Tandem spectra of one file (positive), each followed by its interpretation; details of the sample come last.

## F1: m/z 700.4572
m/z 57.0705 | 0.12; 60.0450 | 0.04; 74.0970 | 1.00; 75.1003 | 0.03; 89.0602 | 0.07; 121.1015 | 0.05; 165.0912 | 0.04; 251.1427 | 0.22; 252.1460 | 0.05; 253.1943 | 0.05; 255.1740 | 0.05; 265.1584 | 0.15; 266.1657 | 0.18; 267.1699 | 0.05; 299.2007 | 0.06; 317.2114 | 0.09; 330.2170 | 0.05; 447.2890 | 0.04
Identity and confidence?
Fragments with one fitting formula: 89.0602 C4H9O2+, 74.0970 C4H12N+. It comes off at 637 s.

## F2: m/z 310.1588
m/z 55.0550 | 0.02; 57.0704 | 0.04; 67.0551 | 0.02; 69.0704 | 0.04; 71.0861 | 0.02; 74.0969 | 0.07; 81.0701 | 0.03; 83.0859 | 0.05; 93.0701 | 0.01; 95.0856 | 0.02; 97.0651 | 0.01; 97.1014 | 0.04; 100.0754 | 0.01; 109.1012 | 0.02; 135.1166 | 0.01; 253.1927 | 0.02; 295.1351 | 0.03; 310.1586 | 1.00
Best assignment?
Candidate ion formulas, none certain: C23H20N+, score 0.80. Under C23H20N+: main product ions: 95.0856 C7H11+, 93.0701 C7H9+, 83.0859 C6H11+, 81.0701 C6H9+, 71.0861 C5H11+, 69.0704 C5H9+, 67.0551 C5H7+, 57.0704 C4H9+, 55.0550 C4H7+. It comes off at 635 s.

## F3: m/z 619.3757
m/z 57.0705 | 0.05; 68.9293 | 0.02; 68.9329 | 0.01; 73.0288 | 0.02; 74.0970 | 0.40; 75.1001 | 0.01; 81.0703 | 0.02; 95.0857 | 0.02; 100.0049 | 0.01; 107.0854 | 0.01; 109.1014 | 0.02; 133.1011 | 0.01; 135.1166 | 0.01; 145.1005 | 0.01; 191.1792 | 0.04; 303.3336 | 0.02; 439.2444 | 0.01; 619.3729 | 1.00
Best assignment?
Fragments with one fitting formula: 109.1014 C8H13+, 74.0970 C4H12N+. It comes off at 632 s.

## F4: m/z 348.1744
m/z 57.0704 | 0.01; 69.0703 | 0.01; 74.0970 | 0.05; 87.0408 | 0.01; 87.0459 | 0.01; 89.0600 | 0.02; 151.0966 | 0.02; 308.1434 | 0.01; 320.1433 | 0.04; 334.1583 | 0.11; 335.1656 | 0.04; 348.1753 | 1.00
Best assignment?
Losses from the precursor: C2H4 to 320.1433. Fragments with one fitting formula: 151.0966 C6H15O4+, 89.0600 C4H9O2+, 74.0970 C4H12N+, 69.0703 C5H9+, 57.0704 C4H9+. Candidate ion formulas, none certain: C18H26N3O2S+, score 0.20. It comes off at 637 s.

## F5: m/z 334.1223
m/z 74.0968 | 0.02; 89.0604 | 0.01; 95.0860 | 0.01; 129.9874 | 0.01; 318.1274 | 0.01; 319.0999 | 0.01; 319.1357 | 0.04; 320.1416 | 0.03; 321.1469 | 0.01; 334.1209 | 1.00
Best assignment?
Fragments with one fitting formula: 95.0860 C7H11+, 74.0968 C4H12N+. It comes off at 629 s.

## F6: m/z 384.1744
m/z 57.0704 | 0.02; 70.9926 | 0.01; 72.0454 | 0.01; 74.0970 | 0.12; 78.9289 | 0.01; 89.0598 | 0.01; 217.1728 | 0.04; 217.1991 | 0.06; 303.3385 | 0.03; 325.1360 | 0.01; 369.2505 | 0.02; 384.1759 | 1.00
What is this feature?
Fragments with one fitting formula: 89.0598 C4H9O2+, 74.0970 C4H12N+. It comes off at 636 s.

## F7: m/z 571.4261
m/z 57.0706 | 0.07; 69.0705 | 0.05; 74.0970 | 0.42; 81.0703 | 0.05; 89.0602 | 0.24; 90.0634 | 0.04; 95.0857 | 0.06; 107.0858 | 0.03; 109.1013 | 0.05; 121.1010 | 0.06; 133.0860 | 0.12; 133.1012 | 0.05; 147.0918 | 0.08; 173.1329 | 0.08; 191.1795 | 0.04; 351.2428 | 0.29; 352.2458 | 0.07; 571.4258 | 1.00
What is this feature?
Fragments with one fitting formula: 173.1329 C13H17+, 147.0918 C9H11N2+, 109.1013 C8H13+, 107.0858 C8H11+, 95.0857 C7H11+, 89.0602 C4H9O2+, 81.0703 C6H9+. It comes off at 625 s.

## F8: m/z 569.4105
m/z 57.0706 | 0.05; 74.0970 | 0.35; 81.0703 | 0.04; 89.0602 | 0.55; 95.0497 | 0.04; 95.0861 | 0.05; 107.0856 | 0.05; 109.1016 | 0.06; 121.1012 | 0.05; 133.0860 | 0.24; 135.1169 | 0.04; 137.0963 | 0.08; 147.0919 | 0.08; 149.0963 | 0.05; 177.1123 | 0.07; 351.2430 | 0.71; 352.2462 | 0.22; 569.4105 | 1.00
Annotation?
Fragments with one fitting formula: 149.0963 C10H13O+, 147.0919 C9H11N2+, 137.0963 C9H13O+, 135.1169 C10H15+, 109.1016 C8H13+, 107.0856 C8H11+, 95.0861 C7H11+, 95.0497 C6H7O+, 89.0602 C4H9O2+, 81.0703 C6H9+. It comes off at 619 s.

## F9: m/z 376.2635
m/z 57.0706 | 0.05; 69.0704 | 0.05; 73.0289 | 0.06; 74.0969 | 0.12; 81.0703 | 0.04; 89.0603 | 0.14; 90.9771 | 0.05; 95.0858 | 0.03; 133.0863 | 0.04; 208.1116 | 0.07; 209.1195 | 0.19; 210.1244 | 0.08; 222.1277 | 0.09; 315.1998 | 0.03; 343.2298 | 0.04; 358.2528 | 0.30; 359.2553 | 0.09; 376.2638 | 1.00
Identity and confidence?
Losses from the precursor: H2O to 358.2528. Fragments with one fitting formula: 95.0858 C7H11+, 89.0603 C4H9O2+, 81.0703 C6H9+, 74.0969 C4H12N+, 73.0289 C3H5O2+, 69.0704 C5H9+. It comes off at 621 s.

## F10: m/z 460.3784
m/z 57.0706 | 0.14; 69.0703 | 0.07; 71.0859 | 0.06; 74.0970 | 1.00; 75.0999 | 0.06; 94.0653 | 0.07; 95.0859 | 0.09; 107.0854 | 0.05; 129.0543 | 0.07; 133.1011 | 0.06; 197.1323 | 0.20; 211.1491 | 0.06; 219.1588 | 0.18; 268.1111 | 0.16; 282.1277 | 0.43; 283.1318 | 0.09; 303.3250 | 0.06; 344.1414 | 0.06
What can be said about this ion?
Tentative composition C29H50NO3+. It comes off at 629 s.
Peak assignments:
211.1491 = C16H19+
197.1323 = C15H17+
129.0543 = C6H9O3+
107.0854 = C8H11+
95.0859 = C7H11+
71.0859 = C5H11+
69.0703 = C5H9+
57.0706 = C4H9+

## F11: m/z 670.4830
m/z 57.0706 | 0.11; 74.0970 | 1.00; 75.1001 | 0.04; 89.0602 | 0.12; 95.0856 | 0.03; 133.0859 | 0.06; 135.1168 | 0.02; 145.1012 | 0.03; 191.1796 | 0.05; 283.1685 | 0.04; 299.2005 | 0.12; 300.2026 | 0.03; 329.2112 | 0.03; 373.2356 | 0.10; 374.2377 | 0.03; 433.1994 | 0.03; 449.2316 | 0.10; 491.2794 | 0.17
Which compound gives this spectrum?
Fragments with one fitting formula: 89.0602 C4H9O2+, 74.0970 C4H12N+. Candidate ion formulas, none certain: C44H64NO4+, score 0.30. It comes off at 647 s.

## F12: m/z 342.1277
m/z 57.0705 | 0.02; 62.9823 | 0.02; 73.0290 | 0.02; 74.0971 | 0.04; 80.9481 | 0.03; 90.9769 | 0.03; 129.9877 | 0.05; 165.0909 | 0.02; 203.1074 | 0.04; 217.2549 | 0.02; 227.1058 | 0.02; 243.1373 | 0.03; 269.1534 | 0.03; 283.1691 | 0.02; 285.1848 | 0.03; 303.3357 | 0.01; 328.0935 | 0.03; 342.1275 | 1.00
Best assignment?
Not annotated. It comes off at 619 s.

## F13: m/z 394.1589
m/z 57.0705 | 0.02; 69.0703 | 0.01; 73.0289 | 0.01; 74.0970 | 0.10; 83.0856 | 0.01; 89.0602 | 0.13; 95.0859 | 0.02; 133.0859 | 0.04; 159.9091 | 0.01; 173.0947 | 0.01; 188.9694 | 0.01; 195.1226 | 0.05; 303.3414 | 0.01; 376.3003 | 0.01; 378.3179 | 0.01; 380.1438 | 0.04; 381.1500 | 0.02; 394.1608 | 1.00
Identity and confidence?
Fragments with one fitting formula: 95.0859 C7H11+, 89.0602 C4H9O2+, 83.0856 C6H11+, 73.0289 C3H5O2+, 69.0703 C5H9+. It comes off at 652 s.

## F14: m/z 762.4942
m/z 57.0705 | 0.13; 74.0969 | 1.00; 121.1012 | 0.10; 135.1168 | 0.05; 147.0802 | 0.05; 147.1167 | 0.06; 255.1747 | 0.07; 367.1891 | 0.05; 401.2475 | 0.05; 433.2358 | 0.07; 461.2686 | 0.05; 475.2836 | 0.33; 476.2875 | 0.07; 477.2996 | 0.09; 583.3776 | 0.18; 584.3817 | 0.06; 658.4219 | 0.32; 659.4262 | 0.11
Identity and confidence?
Fragments with one fitting formula: 147.1167 C11H15+, 135.1168 C10H15+, 74.0969 C4H12N+. It comes off at 631 s.

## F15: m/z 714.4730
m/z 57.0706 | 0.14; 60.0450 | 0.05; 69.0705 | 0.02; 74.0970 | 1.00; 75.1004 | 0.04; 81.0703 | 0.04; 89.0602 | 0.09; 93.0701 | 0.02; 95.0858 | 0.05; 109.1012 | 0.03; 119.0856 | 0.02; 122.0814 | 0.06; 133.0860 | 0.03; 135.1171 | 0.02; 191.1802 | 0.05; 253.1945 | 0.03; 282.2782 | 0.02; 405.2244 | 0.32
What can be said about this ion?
Fragments with one fitting formula: 122.0814 C4H12NO3+, 95.0858 C7H11+, 89.0602 C4H9O2+, 74.0970 C4H12N+. It comes off at 628 s.

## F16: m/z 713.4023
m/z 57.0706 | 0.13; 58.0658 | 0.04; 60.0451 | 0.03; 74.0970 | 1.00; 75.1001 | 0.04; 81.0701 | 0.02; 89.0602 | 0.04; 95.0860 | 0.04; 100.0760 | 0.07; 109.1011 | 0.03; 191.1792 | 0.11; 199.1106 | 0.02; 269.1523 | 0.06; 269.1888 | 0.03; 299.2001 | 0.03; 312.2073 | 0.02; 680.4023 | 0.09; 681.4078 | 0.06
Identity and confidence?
Fragments with one fitting formula: 100.0760 C5H10NO+, 74.0970 C4H12N+. It comes off at 634 s.

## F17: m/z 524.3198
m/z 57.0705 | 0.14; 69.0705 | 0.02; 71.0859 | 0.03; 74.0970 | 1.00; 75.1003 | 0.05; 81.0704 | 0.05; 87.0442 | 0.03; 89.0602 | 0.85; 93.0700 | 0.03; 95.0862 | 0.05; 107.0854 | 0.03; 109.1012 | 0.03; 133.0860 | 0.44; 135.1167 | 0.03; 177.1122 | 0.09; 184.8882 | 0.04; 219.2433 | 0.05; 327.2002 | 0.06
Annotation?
Fragments with one fitting formula: 89.0602 C4H9O2+, 81.0704 C6H9+. It comes off at 617 s.

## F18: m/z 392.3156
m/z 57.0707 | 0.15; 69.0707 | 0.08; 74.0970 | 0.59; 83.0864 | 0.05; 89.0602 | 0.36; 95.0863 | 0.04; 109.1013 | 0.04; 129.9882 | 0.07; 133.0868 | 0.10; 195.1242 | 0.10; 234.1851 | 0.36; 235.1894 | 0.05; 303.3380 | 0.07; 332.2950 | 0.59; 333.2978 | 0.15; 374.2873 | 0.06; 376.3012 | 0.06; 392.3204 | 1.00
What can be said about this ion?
Losses from the precursor: C2H4O2 to 332.2950. Fragments with one fitting formula: 109.1013 C8H13+, 89.0602 C4H9O2+. It comes off at 650 s.

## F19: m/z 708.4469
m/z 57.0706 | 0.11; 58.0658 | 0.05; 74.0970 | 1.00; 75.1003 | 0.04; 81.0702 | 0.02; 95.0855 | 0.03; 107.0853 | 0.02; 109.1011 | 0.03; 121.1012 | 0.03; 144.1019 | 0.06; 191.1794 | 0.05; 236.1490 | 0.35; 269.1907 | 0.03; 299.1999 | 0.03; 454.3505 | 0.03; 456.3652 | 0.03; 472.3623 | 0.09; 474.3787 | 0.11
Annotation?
Fragments with one fitting formula: 144.1019 C7H14NO2+, 74.0970 C4H12N+. It comes off at 633 s.

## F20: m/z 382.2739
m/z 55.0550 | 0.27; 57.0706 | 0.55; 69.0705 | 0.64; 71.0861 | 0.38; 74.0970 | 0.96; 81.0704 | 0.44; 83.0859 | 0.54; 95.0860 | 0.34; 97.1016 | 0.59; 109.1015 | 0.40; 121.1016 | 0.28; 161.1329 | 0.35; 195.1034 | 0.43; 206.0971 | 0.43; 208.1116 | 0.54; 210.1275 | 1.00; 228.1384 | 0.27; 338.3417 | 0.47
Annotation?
Fragments with one fitting formula: 161.1329 C12H17+, 109.1015 C8H13+, 97.1016 C7H13+, 95.0860 C7H11+, 83.0859 C6H11+, 81.0704 C6H9+, 74.0970 C4H12N+. It comes off at 628 s.

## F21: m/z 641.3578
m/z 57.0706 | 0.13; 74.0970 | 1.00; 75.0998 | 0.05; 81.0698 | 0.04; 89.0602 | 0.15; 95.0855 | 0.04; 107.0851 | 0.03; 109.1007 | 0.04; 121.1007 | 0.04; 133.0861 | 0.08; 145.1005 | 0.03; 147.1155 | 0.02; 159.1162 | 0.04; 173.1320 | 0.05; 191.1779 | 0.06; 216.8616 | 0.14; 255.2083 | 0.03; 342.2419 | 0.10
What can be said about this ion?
Fragments with one fitting formula: 89.0602 C4H9O2+. It comes off at 628 s.

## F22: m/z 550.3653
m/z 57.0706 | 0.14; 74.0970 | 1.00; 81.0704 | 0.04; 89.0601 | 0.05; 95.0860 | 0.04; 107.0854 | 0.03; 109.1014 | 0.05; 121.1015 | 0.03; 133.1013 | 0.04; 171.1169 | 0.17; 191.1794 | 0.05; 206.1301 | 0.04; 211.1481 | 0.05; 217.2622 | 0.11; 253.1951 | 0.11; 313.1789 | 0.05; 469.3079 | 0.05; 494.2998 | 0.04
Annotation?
Fragments with one fitting formula: 171.1169 C13H15+, 89.0601 C4H9O2+, 74.0970 C4H12N+. Candidate ion formulas, none certain: C31H53NO5P+, score 0.20. It comes off at 625 s.

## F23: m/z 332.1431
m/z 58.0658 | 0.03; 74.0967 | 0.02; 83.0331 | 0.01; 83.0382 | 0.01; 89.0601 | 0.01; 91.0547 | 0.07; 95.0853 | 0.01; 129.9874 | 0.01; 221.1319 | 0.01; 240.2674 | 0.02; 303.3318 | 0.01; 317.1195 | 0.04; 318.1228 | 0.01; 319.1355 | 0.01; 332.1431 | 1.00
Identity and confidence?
Fragments with one fitting formula: 95.0853 C7H11+, 91.0547 C7H7+, 89.0601 C4H9O2+, 74.0967 C4H12N+. It comes off at 634 s.

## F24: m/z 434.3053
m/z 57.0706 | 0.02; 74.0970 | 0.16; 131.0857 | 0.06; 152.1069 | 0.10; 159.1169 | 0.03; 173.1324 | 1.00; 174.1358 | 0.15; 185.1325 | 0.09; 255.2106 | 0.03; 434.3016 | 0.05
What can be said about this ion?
Candidate ion formulas, none certain: C29H40NO2+, score 0.84. Under C29H40NO2+: assigned ions: 185.1325 C14H17+, 173.1324 C13H17+, 152.1069 C9H14NO+, 131.0857 C10H11+, 74.0970 C4H12N+. It comes off at 627 s.

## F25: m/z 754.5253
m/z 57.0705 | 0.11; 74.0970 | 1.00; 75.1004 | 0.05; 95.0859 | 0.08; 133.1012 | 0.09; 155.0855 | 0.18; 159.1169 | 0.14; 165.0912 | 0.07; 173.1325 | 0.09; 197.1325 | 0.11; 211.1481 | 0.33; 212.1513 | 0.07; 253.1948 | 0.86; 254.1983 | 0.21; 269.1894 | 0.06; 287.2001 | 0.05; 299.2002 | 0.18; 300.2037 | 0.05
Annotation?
Fragments with one fitting formula: 173.1325 C13H17+, 165.0912 C10H13O2+, 159.1169 C12H15+, 155.0855 C12H11+, 95.0859 C7H11+, 74.0970 C4H12N+. It comes off at 632 s.

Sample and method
Source given for the study: environmental samples
Acquired on: Q Exactive HF
Study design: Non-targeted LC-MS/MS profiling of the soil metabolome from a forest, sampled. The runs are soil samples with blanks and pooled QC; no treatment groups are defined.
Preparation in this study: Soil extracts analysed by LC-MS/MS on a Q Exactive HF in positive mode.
Setting: forest
Method: positive mode LC-MS/MS, Q Exactive HF
Material: forest soil
Data set: Tuebingen Forest Soil Meta-Metabolome
Tags: Soil, Meta-Metabolome
